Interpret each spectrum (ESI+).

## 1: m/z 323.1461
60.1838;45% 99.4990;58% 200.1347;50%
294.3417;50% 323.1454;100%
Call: Composition C15H24NaO6+; not identified further. Another ion of the same compound would help confirm this. Some main peaks are unassigned, so the spectrum may be mixed. The spectrum may be mixed. RT 0.5 min. Collision energy 30.

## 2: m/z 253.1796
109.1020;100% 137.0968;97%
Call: Tentative composition C15H25O3+. A better scan would help confirm this. The spectrum may be mixed. RT 0.5 min. Collision energy 30.

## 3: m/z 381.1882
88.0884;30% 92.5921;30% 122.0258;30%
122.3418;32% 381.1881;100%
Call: Tentative composition C18H30NaO7+. Another ion of the same compound would help confirm this. The spectrum may be mixed. RT 0.5 min. Collision energy 30.

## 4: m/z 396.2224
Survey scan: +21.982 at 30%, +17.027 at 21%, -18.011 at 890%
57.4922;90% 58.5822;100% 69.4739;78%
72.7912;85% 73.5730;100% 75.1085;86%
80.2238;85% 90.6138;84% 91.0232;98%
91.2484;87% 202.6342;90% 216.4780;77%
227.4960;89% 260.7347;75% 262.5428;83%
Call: Tentative composition C17H34NO9+. Another ion of the same compound would help confirm this. Some main peaks are unassigned, so the spectrum may be mixed. RT 0.5 min. Collision energy 30.

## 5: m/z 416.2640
59.0604;57% 70.5498;29% 88.1119;100%(C5H14N+)
139.0746;36%(C8H11O2+)
Call: Tentative composition C21H38NO7+. Another ion of the same compound would help confirm this. Confidence 0.72. The spectrum may be mixed. RT 0.5 min. Collision energy 30.

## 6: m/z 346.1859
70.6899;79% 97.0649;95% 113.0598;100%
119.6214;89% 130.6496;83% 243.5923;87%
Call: Tentative composition C16H28NO7+. Some main peaks are unassigned, so the spectrum may be mixed. The spectrum may be mixed. RT 0.5 min. Collision energy 30.

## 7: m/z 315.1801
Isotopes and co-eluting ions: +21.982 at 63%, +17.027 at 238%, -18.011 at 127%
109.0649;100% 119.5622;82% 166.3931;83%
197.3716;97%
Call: Tentative composition C16H27O6+. Another ion of the same compound would help confirm this. Some main peaks are unassigned, so the spectrum may be mixed. RT 0.5 min. Collision energy 30.

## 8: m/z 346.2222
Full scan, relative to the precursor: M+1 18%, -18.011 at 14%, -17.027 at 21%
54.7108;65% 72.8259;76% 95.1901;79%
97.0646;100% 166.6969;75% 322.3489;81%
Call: Tentative composition C17H32NO6+. A better scan would help confirm this. Some main peaks are unassigned, so the spectrum may be mixed. RT 0.5 min. Collision energy 30.

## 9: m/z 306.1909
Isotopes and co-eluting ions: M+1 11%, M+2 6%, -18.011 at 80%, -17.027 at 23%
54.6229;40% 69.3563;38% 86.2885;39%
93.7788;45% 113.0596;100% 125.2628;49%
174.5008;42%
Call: Composition C14H28NO6+; not identified further. A better scan would help confirm this. Some main peaks are unassigned, so the spectrum may be mixed. RT 0.6 min. Collision energy 30.

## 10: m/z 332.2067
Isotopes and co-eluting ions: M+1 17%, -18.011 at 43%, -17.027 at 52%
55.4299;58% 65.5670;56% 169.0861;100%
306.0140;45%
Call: Tentative composition C16H30NO6+. A better scan would help confirm this. Some main peaks are unassigned, so the spectrum may be mixed. RT 0.6 min. Collision energy 30.

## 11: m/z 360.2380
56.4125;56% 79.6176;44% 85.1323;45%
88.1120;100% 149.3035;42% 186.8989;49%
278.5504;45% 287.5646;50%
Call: Tentative composition C18H34NO6+. A better scan would help confirm this. Some main peaks are unassigned, so the spectrum may be mixed. The spectrum may be mixed. RT 0.6 min. Collision energy 30.

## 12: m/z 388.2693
50.4122;15% 59.0602;15% 68.4227;16%
88.1118;100%(C5H14N+) 120.4363;14% 166.6668;15%
Call: Tentative composition C20H38NO6+. A better scan would help confirm this. Confidence 0.88. The spectrum may be mixed. RT 0.6 min. Collision energy 30.

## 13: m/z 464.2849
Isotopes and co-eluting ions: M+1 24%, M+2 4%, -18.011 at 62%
88.1119;100% 113.0595;64%(C6H9O2+) 116.3204;69%
231.0698;56%(C6H15O9+)
Call: Tentative composition C22H42NO9+. A better scan would help confirm this. Confidence 0.74. RT 0.6 min. Collision energy 30.

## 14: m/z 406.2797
88.1120;100%(C5H14N+) 97.0641;79%(C6H9O+) 99.0439;100%(C5H7O2+)
100.8907;73% 113.0591;94%(C6H9O2+) 183.2240;80%
370.3626;70%
Call: Tentative composition C20H40NO7+. Confidence 0.75. The spectrum may be mixed. RT 0.6 min. Collision energy 30.

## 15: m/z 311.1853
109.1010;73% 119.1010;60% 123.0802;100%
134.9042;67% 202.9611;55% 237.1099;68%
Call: Tentative composition C17H27O5+. A better scan would help confirm this. The spectrum may be mixed. RT 0.6 min. Collision energy 30.

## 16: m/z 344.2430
88.1119;100%(C5H14N+) 89.0589;29% 99.6854;28%
170.3907;30% 304.4314;28%
Call: Tentative composition C18H34NO5+. A better scan would help confirm this. Confidence 0.89. The spectrum may be mixed. RT 0.6 min. Collision energy 30.

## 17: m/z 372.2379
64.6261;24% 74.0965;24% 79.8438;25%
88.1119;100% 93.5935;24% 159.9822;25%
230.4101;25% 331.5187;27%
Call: Tentative composition C19H34NO6+. Another ion of the same compound would help confirm this. Some main peaks are unassigned, so the spectrum may be mixed. The spectrum may be mixed. RT 0.6 min. Collision energy 30.

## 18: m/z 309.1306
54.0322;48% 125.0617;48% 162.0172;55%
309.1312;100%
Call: Tentative composition C14H22NaO6+. Another ion of the same compound would help confirm this. The spectrum may be mixed. RT 0.6 min. Collision energy 30.

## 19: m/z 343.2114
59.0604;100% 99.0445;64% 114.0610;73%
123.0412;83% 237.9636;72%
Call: Tentative composition C18H31O6+. Another ion of the same compound would help confirm this. Some main peaks are unassigned, so the spectrum may be mixed. The spectrum may be mixed. RT 0.6 min. Collision energy 30.

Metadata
MS platform: Thermo Orbitrap ID-X Tribrid
Sample: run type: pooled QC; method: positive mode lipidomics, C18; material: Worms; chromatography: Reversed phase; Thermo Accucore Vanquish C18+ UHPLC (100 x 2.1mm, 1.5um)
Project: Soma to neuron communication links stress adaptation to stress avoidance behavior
